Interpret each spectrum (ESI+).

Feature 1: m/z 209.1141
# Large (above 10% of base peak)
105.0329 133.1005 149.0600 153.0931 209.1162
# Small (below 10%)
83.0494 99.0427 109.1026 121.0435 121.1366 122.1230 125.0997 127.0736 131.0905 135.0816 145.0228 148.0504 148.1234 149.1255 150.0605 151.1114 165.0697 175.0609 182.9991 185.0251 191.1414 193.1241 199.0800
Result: Ion formula probably C10H18NaO3+. A better scan would help confirm this. Some main peaks are unassigned, so the spectrum may be mixed. Eluted at 3.4 min.

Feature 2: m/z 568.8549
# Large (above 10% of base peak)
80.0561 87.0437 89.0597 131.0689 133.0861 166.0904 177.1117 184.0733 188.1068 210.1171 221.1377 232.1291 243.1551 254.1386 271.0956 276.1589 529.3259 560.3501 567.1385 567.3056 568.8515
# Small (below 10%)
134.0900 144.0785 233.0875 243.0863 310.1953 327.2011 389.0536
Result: Small ions: 133.0861 C6H13O3+, 89.0597 C4H9O2+, 87.0437 C4H7O2+. Formula: undetermined. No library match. Eluted at 3.4 min.

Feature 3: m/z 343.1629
# Large (above 10% of base peak)
105.0332 [C7H5O+] 163.0756 [C10H11O2+] 315.0453 341.1440 343.1641 [C17H24N2NaO4+ precursor]
# Small (below 10%)
99.0436 111.0726 114.0591 135.0776 136.0392 [C7H6NO2+] 137.0605 [C8H9O2+] 143.0670 149.0604 [C9H9O2+] 164.0778 181.0493 [C9H9O4+] 182.0585 203.8373 215.0281 216.1112 232.0941 248.1107 249.1715 269.1393 270.0980 287.0513 287.1870 290.1080 309.1695
Result: Ion formula probably C17H24N2NaO4+. Estimated probability 0.53. Eluted at 3.3 min.

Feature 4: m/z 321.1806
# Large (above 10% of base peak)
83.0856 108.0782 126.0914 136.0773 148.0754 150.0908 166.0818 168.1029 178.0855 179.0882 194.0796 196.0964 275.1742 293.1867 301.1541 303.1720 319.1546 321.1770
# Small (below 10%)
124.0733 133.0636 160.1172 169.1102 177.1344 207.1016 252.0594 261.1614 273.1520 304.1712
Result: Precursor loses CO to 293.1867, CH2O2 to 275.1742. Small ions: 126.0914 C7H12NO+, 83.0856 C6H11+. Formula: undetermined. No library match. Eluted at 3.3 min.

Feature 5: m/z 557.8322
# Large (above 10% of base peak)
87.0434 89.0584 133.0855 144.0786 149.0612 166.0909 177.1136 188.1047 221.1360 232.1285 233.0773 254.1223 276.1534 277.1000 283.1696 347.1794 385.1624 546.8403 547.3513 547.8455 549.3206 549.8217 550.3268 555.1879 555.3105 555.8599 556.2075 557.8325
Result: Small ions: 133.0855 C6H13O3+, 87.0434 C4H7O2+. Formula: undetermined. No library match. Eluted at 3.4 min.

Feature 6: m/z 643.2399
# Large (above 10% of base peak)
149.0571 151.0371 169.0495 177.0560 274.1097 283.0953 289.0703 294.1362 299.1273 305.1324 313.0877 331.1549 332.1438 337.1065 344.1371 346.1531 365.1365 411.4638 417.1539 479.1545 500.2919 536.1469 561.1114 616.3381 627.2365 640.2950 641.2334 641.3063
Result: Ion formula probably C33H39O13+. A better scan would help confirm this. Some main peaks are unassigned, so the spectrum may be mixed. Eluted at 3.4 min.

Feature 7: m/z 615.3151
# Large (above 10% of base peak)
89.0599 133.0856 177.1115 190.0832 [C9H13NNaO2+] 202.0838 [C10H13NNaO2+] 276.1547 [C11H22N3O5+] 313.1513 321.1542 325.1557 [C22H22NaO+] 365.1466 366.1497 [C14H23N4NaO6+•] 490.2300 [C26H33N3NaO5+] 491.2357 613.2993 615.3157 [C33H44N4NaO6+ precursor]
# Small (below 10%)
166.0896 188.1049 [C10H15NNaO+] 189.0765 199.1245 221.1375 232.1311 [C12H19NNaO2+] 243.1697 [C12H23N2O3+] 265.1628 [C11H22N4NaO2+] 343.1670 [C22H24NaO2+] 612.2816 612.3397 612.8809 613.3683
Result: Ion C33H44N4NaO6+, likely [M+Na]+ of C33H44N4O6; structure open. A better scan would help confirm this. Estimated probability 0.72. Eluted at 3.5 min.
Structure candidates for C33H44N4O6 [M+Na]+, most likely first: Urobilinogen, CCC1=C(C)C(Cc2[nH]c(Cc3[nH]c(CC4NC(=O)C(C)=C4CC)c(C)c3CCC(=O)O)c(CCC(=O)O)c2C)NC1=O: 0.34 | other: 0.66

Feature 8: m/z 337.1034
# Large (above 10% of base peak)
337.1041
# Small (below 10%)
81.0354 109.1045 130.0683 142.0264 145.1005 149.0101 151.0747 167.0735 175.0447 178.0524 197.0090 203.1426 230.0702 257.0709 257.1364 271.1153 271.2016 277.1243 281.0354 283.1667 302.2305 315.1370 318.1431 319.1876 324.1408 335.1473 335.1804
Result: Composition C18H18NaO5+; not identified further. Another ion of the same compound would help confirm this. Eluted at 3.4 min.

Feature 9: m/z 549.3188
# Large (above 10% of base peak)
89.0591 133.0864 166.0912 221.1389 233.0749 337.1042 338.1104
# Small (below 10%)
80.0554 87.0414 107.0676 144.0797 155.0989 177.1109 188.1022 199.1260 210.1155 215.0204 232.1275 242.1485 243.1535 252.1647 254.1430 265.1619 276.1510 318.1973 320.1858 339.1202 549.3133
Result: Small ions: 133.0864 C6H13O3+, 89.0591 C4H9O2+. Formula: undetermined. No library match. Eluted at 3.4 min.

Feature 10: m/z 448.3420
# Large (above 10% of base peak)
428.3161 430.3302 [C27H44NO3+ loss of H2O] 431.3345 448.3382 [C27H46NO4+ precursor]
# Small (below 10%)
128.0708 [C6H10NO2+] 130.0871 161.1294 175.0315 187.1465 192.0977 193.0811 199.1458 216.9889 233.0821 253.9804 273.2193 303.0866 324.1479 325.0928 345.1184 413.2058 414.2141 429.3185 430.6639 431.2857 432.2742 445.2325 446.2627
Result: Composition C27H46NO4+; not identified further. A better scan would help confirm this. Estimated probability 0.96. Eluted at 3.4 min.

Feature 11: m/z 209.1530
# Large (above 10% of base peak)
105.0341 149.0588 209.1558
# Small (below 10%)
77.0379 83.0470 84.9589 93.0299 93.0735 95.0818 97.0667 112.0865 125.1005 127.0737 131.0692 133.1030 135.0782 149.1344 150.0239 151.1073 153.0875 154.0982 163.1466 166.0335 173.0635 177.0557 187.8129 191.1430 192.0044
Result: Ion formula probably C13H21O2+. Some main peaks are unassigned, so the spectrum may be mixed. Eluted at 3.4 min.

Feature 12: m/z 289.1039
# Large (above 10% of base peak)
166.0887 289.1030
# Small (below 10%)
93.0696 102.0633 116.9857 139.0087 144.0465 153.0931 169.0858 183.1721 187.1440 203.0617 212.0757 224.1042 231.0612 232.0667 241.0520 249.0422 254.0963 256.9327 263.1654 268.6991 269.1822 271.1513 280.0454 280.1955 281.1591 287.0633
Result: Ion formula probably C14H18NaO5+. A better scan would help confirm this. Eluted at 3.4 min.

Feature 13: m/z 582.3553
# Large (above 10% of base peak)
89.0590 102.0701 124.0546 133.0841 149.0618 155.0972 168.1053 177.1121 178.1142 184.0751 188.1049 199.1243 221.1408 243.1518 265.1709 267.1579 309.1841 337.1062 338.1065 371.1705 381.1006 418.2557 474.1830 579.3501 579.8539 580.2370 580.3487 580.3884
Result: Small ions: 89.0590 C4H9O2+. Formula: undetermined. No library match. Eluted at 3.5 min.

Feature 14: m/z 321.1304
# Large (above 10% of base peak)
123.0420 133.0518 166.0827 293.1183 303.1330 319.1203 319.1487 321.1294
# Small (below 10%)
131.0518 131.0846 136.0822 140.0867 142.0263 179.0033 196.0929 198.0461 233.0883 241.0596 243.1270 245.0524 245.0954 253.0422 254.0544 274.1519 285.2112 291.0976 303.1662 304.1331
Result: Ion formula probably C15H22NaO6+. A better scan would help confirm this. Eluted at 3.5 min.

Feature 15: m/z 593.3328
# Large (above 10% of base peak)
343.1650 [C19H23N2O4+] 344.1714 [C19H24N2O4+•] 345.1753 591.3181 593.3334 [C33H45N4O6+ precursor]
# Small (below 10%)
164.0701 [C9H10NO2+] 180.1011 210.1153 211.1228 [C14H15N2+] 212.1292 224.1312 225.1382 269.1281 270.1349 271.1436 283.1443 284.1503 285.1595 [C17H21N2O2+] 286.1625 299.1744 346.1790 466.2331 467.2392 468.2485 [C26H34N3O5+] 469.2550 470.2586
Result: Ion C33H45N4O6+, likely [M+H]+ of C33H44N4O6; structure open. Likely class: Tetrapyrroles and derivatives. Estimated probability 0.86. Eluted at 3.5 min.
Structure candidates for C33H44N4O6 [M+H]+, most likely first: CCC1=C(C)C(=O)NC1CC1=NC(=Cc2[nH]c(CC3NC(=O)C(CC)C3C)c(C)c2CCC(=O)O)C(CCC(=O)O)=C1C (in silico): 0.12 | CCC=C(C)C(Cc1[nH]c(C=C2N=C(CC3NC(=O)C(C)=C3CC)C(C)=C2CCC(=O)O)c(CCC(=O)O)c1C)NC=O: 0.04 | other: 0.84

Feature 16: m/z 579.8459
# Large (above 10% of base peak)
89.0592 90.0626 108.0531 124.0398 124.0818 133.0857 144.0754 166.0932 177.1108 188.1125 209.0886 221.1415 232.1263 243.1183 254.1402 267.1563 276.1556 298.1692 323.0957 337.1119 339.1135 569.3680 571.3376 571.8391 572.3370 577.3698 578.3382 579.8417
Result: Small ions: 133.0857 C6H13O3+, 124.0398 C6H6NO2+, 89.0592 C4H9O2+. Formula: undetermined. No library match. Eluted at 3.4 min.

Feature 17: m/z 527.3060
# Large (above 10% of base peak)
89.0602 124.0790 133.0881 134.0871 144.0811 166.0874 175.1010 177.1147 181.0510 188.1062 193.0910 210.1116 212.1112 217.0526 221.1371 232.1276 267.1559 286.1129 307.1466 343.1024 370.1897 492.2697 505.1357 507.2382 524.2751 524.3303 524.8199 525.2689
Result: Ion formula probably C24H47O12+. A better scan would help confirm this. Some main peaks are unassigned, so the spectrum may be mixed. Eluted at 3.4 min.

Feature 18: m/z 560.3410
# Large (above 10% of base peak)
87.0430 [C4H7O2+] 89.0602 [C4H9O2+] 102.0681 124.0807 133.0853 [C6H13O3+] 155.0999 168.1062 177.1108 199.1256 221.1367 243.1505 265.1649 [C12H25O6+] 337.1009 [C12H19NO10+•] 557.8291 558.3384
# Small (below 10%)
117.0913 [C6H13O2+] 131.0652 135.0859 146.0955 [C10H12N+] 165.0919 208.1297 232.1295 244.1540 249.1429 338.1136 349.1930 351.1796 549.3099
Result: Ion formula probably C28H50NO10+. A better scan would help confirm this. Estimated probability 0.81. Eluted at 3.4 min.

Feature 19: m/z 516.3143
# Large (above 10% of base peak)
89.0597 [C4H9O2+] 102.0687 124.0811 133.0850 [C6H13O3+] 155.0971 177.1141 [C11H15NO+•] 199.1240 211.1690 [C13H23O2+] 221.1340 243.1541
# Small (below 10%)
80.0555 87.0385 90.0628 123.0435 [C7H7O2+] 146.0949 166.0896 186.1149 188.1071 [C12H14NO+] 195.1212 211.1209 212.1332 222.1455 265.1640 [C12H25O6+] 287.0975 305.1404 356.1630 506.2987 513.2704
Result: Ion formula probably C26H46NO9+. A better scan would help confirm this. Estimated probability 0.86. Eluted at 3.3 min.

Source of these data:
Source: Homo sapiens
Mass spectrometer: maXis
Sample metadata: material: feces
Title: Danone fermentation study
Tags: fecal, fermentation, fermented foods
